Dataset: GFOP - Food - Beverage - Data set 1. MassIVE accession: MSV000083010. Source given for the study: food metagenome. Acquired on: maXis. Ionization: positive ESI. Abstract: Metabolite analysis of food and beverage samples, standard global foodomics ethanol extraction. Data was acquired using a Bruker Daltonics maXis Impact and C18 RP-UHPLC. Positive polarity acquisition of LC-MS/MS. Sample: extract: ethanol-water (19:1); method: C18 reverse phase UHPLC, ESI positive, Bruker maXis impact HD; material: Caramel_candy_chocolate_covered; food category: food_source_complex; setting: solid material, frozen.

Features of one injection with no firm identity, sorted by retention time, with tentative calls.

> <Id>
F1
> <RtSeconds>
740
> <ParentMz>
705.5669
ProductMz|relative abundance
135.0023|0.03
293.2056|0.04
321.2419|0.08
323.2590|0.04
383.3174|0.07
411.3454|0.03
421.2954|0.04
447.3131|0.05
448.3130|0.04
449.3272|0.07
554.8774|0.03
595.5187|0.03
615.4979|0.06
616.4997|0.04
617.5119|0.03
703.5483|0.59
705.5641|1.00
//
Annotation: Tentative composition C41H78NaO7+. This scan alone may not settle the call.

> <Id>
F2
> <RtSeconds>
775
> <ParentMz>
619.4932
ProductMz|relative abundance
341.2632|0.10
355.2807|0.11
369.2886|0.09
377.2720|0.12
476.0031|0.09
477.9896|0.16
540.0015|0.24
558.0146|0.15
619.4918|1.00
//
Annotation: Tentative composition C36H68NaO6+. This scan alone may not settle the call.

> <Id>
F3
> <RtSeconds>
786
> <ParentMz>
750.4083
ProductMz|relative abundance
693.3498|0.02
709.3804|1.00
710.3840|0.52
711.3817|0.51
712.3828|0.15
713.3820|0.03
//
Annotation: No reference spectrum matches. Formula candidates: C39H60NO13+ 0.09.

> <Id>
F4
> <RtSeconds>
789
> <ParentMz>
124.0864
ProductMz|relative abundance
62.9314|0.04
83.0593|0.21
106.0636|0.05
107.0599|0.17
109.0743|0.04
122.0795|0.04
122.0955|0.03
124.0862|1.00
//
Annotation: Composition C6H10N3+; not identified further. This scan alone may not settle the call. (p = 0.98)

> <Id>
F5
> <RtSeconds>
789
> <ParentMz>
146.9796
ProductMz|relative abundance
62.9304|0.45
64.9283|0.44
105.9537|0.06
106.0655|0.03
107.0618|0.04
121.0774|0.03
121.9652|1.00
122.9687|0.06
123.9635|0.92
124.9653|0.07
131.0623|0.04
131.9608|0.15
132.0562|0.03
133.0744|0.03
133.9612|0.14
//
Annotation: Likely inorganic or metal-containing ion. (p = 0.80)

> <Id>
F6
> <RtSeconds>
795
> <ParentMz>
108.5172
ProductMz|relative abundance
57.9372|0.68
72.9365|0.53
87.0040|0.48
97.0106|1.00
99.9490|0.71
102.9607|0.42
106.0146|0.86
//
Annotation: Likely inorganic or metal-containing ion. This scan alone may not settle the call. (p = 0.78)

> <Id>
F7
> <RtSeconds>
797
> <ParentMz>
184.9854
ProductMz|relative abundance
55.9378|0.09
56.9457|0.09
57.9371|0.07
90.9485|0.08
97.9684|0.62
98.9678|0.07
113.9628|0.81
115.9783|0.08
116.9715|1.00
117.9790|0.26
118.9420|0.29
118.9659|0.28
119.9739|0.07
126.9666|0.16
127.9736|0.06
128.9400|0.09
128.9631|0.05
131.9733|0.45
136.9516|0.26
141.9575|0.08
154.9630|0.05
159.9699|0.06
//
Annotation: Likely inorganic or metal-containing ion. This scan alone may not settle the call. (p = 0.78)

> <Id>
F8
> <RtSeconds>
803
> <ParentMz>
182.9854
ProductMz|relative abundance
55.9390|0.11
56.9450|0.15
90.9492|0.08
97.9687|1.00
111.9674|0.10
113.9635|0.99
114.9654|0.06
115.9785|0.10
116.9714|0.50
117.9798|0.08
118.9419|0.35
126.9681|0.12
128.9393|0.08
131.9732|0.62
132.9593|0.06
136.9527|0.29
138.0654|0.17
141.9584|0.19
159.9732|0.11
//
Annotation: Likely inorganic or metal-containing ion. (p = 0.80)
